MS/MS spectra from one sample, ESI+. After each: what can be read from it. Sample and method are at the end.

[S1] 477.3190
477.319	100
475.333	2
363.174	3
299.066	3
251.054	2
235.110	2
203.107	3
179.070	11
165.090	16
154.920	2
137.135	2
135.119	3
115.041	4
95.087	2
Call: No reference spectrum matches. No formula scored well. It comes off at 373 s.

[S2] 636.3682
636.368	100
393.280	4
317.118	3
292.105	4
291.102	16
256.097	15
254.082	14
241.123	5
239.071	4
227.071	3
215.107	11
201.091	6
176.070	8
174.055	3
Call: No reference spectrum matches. Tentative formulas, best first: C33H54N3O7S+ (score 0.32, explains 96%). It comes off at 388 s.

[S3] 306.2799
306.280	100	precursor
154.122	11	C9H16NO+
149.132	8	C11H17+
135.116	16
133.101	12	C10H13+
121.101	16	C9H13+
109.102	16	C8H13+
107.086	24	C8H11+
95.086	42	C7H11+
93.070	18	C7H9+
91.054	8	C7H7+
81.071	18	C6H9+
79.054	9	C6H7+
67.055	7	C5H7+
Call: Ion formula probably C20H36NO+. Confidence 0.64. It comes off at 388 s.

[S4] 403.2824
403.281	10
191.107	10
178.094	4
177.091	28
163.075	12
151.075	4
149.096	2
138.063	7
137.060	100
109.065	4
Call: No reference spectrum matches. Tentative formulas, best first: C23H40NaO4+ (score 0.20, explains 80%). It comes off at 415 s.

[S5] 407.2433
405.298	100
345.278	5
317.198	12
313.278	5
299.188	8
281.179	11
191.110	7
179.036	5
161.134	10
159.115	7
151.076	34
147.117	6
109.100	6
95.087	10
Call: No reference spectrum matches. No formula scored well. Fragments with one fitting formula: 151.076 C9H11O2+, 147.117 C11H15+. It comes off at 386 s.

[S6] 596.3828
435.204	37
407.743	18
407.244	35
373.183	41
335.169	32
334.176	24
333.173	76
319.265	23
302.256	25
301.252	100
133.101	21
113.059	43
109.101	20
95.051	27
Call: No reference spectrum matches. No formula scored well. Fragments with one fitting formula: 109.101 C8H13+. It comes off at 385 s.

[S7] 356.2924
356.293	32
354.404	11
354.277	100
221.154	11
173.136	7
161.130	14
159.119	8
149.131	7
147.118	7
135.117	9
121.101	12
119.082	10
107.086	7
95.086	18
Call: The ion is C22H39NNaO+. Another ion of the same compound would help confirm this. It comes off at 432 s.

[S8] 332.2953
332.294	100	precursor
166.122	30	C10H16NO+
135.116	45	C10H15+
133.102	34	C10H13+
121.102	67	C9H13+
119.086	51	C9H11+
109.101	37	C8H13+
107.085	59	C8H11+
105.070	47	C8H9+
95.087	40	C7H11+
93.070	58	C7H9+
91.055	50	C7H7+
81.070	48	C6H9+
79.055	69	C6H7+
Call: Tentatively the lipid FA 18:4 amide of isobutylamine (C22H37NO, [M+H]+). Confidence 0.61. It comes off at 403 s.

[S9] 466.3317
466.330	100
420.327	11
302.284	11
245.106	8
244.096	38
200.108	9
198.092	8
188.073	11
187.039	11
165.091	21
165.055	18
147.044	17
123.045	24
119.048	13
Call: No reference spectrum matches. No formula scored well. Precursor loses CH2O2 to 420.327. Fragments with one fitting formula: 165.091 C10H13O2+. It comes off at 412 s.

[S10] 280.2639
280.264	100	precursor
225.204	6
224.201	28	C14H26NO+ (loss of C4H8)
156.174	5	C10H22N+
154.123	9	C9H16NO+
123.115	6
109.101	18	C8H13+
107.087	7
98.060	15	C5H8NO+
95.085	27	C7H11+
83.086	7	C6H11+
81.069	17
81.033	8	C5H5O+
67.055	9	C5H7+
Call: Tentatively the lipid FA 14:2 amide of isobutylamine (C18H33NO, [M+H]+). Confidence 0.63. It comes off at 376 s.

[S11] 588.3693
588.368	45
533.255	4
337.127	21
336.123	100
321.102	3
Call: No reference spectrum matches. Tentative formulas, best first: C37H50NO5+ (score 0.36, explains 48%). It comes off at 420 s.

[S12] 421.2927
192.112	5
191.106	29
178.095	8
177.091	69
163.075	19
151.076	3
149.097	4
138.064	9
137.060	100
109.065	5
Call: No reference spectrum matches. Tentative formulas, best first: C23H42NaO5+ (score 0.11, explains 72%). It comes off at 423 s.

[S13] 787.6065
785.442	7
784.439	20
419.278	2
407.304	4
406.301	26
405.298	100	C23H42NaO4+
402.270	3
401.267	4	C23H38NaO4+
337.127	6	C15H22NaO7+
336.123	10
Call: C46H84NaO8+; most likely C23H42O4 as [2M+Na]+. No structure assigned. Another ion of the same compound would help confirm this. Confidence 0.82. It comes off at 393 s.

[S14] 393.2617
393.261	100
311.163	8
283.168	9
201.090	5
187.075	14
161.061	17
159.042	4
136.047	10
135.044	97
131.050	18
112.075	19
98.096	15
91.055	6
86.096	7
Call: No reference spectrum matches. No formula scored well. Fragments with one fitting formula: 112.075 C6H10NO+, 98.096 C6H12N+, 86.096 C5H12N+. It comes off at 376 s.

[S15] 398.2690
398.270	72	precursor
313.180	12	C20H25O3+ (loss of C5H11N)
276.233	10	C18H30NO+
175.075	7	C11H11O2+
161.059	10	C10H9O2+
159.082	4
145.064	4	C10H9O+
138.093	4
136.048	7
135.044	100	C8H7O2+
131.049	6	C9H7O+
112.075	9	C6H10NO+
98.097	14	C6H12N+
86.096	13	C5H12N+
Call: Tentatively O=C(C=CCCCCCCCCC=Cc1ccc2c(c1)OCO2)N1CCCCC1 or a related isomer (C25H35NO3, [M+H]+). Confidence 0.54. It comes off at 389 s.
Chance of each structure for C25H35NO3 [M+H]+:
  0.54 O=C(C=CCCCCCCCCC=Cc1ccc2c(c1)OCO2)N1CCCCC1
  0.46 none of these
